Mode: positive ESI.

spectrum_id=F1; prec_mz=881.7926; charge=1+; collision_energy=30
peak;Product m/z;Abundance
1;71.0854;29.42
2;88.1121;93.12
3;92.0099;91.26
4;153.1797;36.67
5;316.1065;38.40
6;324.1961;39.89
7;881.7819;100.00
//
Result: Ion formula probably C56H106NaO5+. This ion alone may not settle the call. Observed at 27.8 min.

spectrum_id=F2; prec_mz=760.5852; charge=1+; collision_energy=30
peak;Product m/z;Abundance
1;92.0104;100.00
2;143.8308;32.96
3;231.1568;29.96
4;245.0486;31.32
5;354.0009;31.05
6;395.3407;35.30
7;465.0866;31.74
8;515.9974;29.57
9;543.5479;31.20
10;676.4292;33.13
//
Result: Tentatively the lipid PC 34:1 (C42H82NO8P, [M+H]+). Much of the strong signal is not assigned to this ion. Observed at 30.3 min.

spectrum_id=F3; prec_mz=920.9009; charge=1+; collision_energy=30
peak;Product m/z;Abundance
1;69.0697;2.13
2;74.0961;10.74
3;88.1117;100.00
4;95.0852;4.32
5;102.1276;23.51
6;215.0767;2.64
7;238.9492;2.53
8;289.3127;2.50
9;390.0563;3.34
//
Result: Fragments with one fitting formula: 102.1276 C6H16N+, 88.1117 C5H14N+, 74.0961 C4H12N+. Observed at 27.9 min.

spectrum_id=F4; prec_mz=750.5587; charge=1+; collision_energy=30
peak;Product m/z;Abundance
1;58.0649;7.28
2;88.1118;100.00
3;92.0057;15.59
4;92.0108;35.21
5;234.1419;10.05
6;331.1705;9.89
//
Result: Fragments with one fitting formula: 88.1118 C5H14N+, 58.0649 C3H8N+. Observed at 28.9 min.

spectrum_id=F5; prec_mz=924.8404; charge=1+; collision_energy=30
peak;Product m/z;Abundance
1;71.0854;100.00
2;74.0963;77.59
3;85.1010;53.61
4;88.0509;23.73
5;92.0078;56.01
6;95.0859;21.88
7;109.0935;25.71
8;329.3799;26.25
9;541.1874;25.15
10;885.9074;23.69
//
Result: Fragments with one fitting formula: 85.1010 C6H13+, 74.0963 C4H12N+, 71.0854 C5H11+. Observed at 27.5 min.

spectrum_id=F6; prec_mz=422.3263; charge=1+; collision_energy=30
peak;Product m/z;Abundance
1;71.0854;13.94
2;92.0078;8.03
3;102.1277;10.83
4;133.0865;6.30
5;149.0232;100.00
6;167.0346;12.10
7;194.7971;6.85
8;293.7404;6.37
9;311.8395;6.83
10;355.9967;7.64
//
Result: Fragments with one fitting formula: 102.1277 C6H16N+, 71.0854 C5H11+. Observed at 27.8 min.

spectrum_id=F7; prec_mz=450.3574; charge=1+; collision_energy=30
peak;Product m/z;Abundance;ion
1;60.0809;100.00;C3H10N+
2;149.0237;8.17;C8H5O3+
//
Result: Ion formula C27H48NO4+; adduct and structure open. This scan alone may not settle the call. (p = 0.90). Observed at 31.7 min.

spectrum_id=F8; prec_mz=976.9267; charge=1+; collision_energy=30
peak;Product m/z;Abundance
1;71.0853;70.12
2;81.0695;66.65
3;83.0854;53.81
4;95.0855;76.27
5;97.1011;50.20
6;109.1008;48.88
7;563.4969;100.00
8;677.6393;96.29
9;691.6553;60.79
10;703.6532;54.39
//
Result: Ion formula C62H122NO6+; adduct and structure open. Observed at 30.1 min.

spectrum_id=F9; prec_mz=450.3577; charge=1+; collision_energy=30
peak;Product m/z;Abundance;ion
1;60.0809;100.00;C3H10N+
2;88.1121;2.52;
3;92.0086;4.61;
4;149.0230;8.67;C8H5O3+
//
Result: Ion formula C27H48NO4+; adduct and structure open. This scan alone may not settle the call. (p = 0.95). Observed at 27.8 min.

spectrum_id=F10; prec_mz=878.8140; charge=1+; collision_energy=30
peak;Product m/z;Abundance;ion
1;71.0854;71.78;C5H11+
2;74.0962;36.94;
3;81.0698;37.16;C6H9+
4;83.0851;51.32;C6H11+
5;85.1009;55.27;C6H13+
6;92.0091;100.00;
7;102.1270;40.23;
8;577.5154;57.13;
9;579.5330;70.65;C37H71O4+
10;605.5436;70.56;
//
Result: Ion formula C55H108NO6+; adduct and structure open. Class: Glycerolipids. (p = 0.93). Observed at 27.9 min.

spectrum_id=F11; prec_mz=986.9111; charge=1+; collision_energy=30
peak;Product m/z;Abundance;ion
1;69.0698;26.98;C5H9+
2;81.0698;25.81;C6H9+
3;83.0852;33.57;C6H11+
4;95.0852;52.44;C7H11+
5;97.1010;27.17;C7H13+
6;109.1010;29.64;C8H13+
7;575.5057;46.70;
8;603.5285;39.87;
9;687.6224;100.00;
10;715.6557;27.56;
//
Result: Ion formula C63H120NO6+; adduct and structure open. Class: Glycerolipids. (p = 0.99). Observed at 28.4 min.

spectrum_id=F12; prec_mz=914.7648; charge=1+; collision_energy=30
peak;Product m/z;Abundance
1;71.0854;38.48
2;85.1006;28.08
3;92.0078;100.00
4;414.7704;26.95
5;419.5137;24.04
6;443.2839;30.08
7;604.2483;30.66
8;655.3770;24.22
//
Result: Fragments with one fitting formula: 85.1006 C6H13+, 71.0854 C5H11+. Observed at 27.4 min.

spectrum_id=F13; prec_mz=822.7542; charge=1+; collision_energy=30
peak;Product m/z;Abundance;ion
1;85.1007;34.08;C6H13+
2;92.0095;84.38;
3;99.8948;20.51;
4;109.1009;28.52;C8H13+
5;232.9441;26.20;
6;317.1999;27.69;
7;355.2302;25.71;
8;549.4927;100.00;
9;551.5006;44.24;C35H67O4+
10;579.7396;29.13;
//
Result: Ion formula C51H100NO6+; adduct and structure open. Class: Glycerolipids. (p = 0.98). Observed at 31.6 min.

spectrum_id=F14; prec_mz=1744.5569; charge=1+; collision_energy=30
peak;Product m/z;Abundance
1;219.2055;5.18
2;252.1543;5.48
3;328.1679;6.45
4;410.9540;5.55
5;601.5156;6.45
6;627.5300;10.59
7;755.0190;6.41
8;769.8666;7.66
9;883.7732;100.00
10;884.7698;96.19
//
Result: Ion formula probably C110H208NaO12+. This ion alone may not settle the call. Much of the strong signal is not assigned to this ion. Observed at 27.0 min.

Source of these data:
Organism: Mus musculus
MS platform: Thermo Q Exactive Orbitrap
Run details: treatment: odd-chain fatty acid mix (FA 15:0, FA 17:0); genotype: wild type; strain: 3T3-L1; material: differentiated adipocytes (cultured cells); time: 96 h; dose: 100 uM
Study: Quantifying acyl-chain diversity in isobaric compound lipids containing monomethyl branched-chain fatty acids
